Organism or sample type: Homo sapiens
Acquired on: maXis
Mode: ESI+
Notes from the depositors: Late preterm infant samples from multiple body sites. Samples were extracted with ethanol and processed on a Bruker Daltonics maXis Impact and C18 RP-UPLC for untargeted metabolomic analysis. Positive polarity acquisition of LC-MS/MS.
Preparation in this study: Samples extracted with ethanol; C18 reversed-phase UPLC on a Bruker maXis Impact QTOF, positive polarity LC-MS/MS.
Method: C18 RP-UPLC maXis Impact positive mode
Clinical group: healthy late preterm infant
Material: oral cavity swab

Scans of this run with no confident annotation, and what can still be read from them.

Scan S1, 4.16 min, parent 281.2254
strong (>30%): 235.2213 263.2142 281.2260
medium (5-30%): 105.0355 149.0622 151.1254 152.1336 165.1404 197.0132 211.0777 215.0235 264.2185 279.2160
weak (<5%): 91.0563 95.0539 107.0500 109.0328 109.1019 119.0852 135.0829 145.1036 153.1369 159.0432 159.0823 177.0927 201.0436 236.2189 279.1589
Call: Precursor loses H2O to 263.2142, CH2O2 to 235.2213. Ion C16H29N2O2+, likely [M+H]+ of C16H28N2O2; structure open. This scan alone may not settle the call. Estimated probability 0.89.

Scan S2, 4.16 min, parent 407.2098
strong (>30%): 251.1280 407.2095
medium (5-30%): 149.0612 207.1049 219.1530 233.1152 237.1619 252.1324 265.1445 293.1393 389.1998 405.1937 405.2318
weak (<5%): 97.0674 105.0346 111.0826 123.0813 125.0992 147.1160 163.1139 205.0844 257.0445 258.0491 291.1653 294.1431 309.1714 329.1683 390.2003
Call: Precursor loses H2O to 389.1998. Best ion formula, uncertain: C22H31O7+. This scan alone may not settle the call. Estimated probability 0.80.

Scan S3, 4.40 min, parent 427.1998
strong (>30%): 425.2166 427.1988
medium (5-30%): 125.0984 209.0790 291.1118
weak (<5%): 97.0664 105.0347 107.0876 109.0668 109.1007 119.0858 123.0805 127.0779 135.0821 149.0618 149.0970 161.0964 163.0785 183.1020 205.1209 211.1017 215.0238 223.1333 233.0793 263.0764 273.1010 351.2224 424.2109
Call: Best ion formula, uncertain: C19H32NaO9+. Another ion of the same compound would help confirm this.

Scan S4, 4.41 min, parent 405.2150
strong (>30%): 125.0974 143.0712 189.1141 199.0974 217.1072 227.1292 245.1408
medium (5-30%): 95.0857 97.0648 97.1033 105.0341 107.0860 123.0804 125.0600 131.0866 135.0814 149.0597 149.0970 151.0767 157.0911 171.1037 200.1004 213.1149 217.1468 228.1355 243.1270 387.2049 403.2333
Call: Precursor loses H2O to 387.2049. Peaks explained: 245.1408 C12H21O5+, 227.1292 C12H19O4+, 217.1072 C10H17O5+, 125.0974 C8H13O+. Best ion formula, uncertain: C19H33O9+.

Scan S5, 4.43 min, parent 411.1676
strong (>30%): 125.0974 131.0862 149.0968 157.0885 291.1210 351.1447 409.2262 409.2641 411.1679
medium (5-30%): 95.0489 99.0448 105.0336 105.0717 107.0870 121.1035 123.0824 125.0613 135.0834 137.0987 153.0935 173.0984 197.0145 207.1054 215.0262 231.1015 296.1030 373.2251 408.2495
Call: Precursor loses C2H4O2 to 351.1447, C6H12O6 to 231.1015. Ion C18H28NaO9+, likely [M+Na]+ of C18H28O9; structure open. This scan alone may not settle the call. Estimated probability 0.80.

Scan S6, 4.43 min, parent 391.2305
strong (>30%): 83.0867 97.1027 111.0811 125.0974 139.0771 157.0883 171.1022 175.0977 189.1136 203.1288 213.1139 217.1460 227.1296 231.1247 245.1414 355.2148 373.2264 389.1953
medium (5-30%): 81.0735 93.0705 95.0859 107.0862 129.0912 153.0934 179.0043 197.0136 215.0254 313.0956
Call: Peaks explained: 245.1414 C12H21O5+, 125.0974 C8H13O+. Best ion formula, uncertain: C19H35O8+.

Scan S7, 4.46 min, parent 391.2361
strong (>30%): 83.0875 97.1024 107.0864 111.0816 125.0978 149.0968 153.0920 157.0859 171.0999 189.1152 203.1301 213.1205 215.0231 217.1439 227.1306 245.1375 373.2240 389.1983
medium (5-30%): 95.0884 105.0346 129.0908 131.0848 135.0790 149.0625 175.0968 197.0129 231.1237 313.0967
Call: Precursor loses H2O to 373.2240. Peaks explained: 245.1375 C12H21O5+, 153.0920 C9H13O2+, 125.0978 C8H13O+. Best ion formula, uncertain: C19H35O8+.

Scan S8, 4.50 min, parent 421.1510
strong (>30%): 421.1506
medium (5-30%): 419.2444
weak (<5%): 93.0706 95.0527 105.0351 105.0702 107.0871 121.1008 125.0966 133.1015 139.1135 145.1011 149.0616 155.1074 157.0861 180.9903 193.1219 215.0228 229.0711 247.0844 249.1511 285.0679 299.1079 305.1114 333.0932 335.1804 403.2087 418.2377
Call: Best ion formula, uncertain: C19H26NaO9+. This scan alone may not settle the call.

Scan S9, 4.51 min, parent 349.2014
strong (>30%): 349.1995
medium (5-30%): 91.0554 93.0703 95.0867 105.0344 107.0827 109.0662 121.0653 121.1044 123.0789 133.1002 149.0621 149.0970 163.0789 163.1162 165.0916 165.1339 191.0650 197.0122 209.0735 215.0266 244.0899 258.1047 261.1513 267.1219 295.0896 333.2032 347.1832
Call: Fragments: 149.0970 C10H13O+, 105.0344 C7H5O+, 95.0867 C7H11+, 91.0554 C7H7+. Best ion formula, uncertain: C20H29O5+.

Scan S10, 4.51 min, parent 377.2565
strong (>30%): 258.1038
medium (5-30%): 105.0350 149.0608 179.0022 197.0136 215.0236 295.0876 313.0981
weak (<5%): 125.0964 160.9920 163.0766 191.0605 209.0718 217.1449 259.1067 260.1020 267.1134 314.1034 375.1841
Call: Best ion formula, uncertain: C19H37O7+. This scan alone may not settle the call. Much of the strong signal is not assigned to this ion.

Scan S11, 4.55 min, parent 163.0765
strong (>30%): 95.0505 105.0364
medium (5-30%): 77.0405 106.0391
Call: Fragments: 95.0505 C6H7O+, 77.0405 C6H5+. Ion formula C10H11O2+; adduct and structure open. Much of the strong signal is not assigned to this ion.

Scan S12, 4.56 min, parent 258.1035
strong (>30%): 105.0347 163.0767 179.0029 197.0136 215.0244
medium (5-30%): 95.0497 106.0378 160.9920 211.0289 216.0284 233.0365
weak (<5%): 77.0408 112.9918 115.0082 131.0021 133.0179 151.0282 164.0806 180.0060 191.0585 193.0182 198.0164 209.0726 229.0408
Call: Likely calcium adduct ion: CaC10H20NO4+. Estimated probability 0.52.

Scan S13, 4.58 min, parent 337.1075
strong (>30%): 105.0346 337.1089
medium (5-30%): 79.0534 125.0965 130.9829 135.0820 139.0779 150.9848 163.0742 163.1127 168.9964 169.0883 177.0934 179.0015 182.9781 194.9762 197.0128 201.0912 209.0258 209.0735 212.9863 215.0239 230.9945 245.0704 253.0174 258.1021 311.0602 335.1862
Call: Best ion formula, uncertain: C18H18NaO5+. This scan alone may not settle the call.

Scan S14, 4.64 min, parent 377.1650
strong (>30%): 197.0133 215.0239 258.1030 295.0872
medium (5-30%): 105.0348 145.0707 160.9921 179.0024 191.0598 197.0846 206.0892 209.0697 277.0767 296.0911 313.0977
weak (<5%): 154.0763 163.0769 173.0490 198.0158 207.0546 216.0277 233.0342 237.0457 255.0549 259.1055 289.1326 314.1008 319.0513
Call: Ranked ion formulas (unconfirmed): C18H25N4O3S+ (98% of fragment height). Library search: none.

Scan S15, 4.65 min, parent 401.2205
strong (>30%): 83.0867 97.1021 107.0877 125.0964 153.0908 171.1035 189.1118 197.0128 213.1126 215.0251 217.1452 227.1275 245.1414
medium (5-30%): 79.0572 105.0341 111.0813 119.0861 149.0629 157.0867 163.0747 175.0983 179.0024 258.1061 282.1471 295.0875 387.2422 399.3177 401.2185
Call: Fragment formulas: 227.1275 C12H19O4+, 125.0964 C8H13O+. Best ion formula, uncertain: C20H33O8+. Estimated probability 0.78.

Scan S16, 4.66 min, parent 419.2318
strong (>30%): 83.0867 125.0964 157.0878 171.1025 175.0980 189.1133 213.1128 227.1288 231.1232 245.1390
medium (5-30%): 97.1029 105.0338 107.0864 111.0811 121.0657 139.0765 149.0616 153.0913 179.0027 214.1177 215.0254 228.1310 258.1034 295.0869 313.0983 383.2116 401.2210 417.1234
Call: Precursor loses H2O to 401.2210, 2 H2O to 383.2116. Fragments: 227.1288 C12H19O4+, 213.1128 C11H17O4+. Best ion formula, uncertain: C20H35O9+.

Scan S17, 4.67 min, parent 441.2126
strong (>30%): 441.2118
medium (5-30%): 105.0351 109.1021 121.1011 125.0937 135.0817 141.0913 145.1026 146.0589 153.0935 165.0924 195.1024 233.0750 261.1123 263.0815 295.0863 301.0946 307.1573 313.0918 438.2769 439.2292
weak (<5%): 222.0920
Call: Best ion formula, uncertain: C20H34NaO9+.

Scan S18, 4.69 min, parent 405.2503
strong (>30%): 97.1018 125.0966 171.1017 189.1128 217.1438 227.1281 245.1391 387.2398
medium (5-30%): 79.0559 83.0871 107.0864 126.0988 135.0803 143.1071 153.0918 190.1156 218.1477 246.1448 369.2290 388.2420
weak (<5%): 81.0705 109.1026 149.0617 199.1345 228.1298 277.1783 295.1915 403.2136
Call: Precursor loses H2O to 387.2398, 2 H2O to 369.2290. Fragments: 245.1391 C12H21O5+, 189.1128 C9H17O4+, 125.0966 C8H13O+. Best ion formula, uncertain: C20H37O8+.

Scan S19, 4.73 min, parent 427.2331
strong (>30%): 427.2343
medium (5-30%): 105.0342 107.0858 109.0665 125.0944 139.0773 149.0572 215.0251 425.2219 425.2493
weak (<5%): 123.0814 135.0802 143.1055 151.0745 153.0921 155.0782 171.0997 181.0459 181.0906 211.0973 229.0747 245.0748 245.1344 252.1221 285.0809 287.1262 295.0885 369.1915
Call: Ion formula C20H36NaO8+; adduct and structure open. Another ion of the same compound would help confirm this. Estimated probability 0.93.
